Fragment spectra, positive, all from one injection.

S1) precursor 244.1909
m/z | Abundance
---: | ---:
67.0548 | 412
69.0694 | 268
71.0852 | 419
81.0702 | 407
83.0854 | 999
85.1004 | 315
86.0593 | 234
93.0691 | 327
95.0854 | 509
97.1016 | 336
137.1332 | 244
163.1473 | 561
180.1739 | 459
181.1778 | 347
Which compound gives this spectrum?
Mass differences fit CH2O2 + H2O to 180.1739. Ion C13H26NO3+, likely [M+H]+ of C13H25NO3; structure open. (p = 0.84). tR 15.5 min.

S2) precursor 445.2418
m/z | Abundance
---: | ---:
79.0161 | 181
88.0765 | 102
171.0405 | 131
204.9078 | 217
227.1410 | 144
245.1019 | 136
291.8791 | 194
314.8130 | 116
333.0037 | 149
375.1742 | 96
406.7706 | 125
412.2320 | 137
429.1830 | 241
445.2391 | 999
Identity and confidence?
Low-mass fragments fit 88.0765 C4H10NO+. tR 15.4 min.

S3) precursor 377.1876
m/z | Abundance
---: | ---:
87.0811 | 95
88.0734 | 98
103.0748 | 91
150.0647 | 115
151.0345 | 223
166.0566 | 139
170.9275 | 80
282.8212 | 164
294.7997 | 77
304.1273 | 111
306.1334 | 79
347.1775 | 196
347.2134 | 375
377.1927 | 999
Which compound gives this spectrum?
Mass differences fit CH2O to 347.1775. Low-mass fragments fit 87.0811 C5H11O+. tR 15.2 min.

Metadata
Species: Homo sapiens
Acquired on: 6540 Q-TOF LC/MS
Sample metadata: treatment: IL-12/IL-18 plus anti-CD3/CD28; material: MAIT cells (CD161+ TCR Va7.2+), intracellular extract; time: 16 h
Data set: Metabolomics Workbench ST001653 - GNPS Mucosal-Associated-Invariant-T (MAIT) cells stimulated with IL-12/IL-12, anti-CD3/CD28 or both for 16 hours
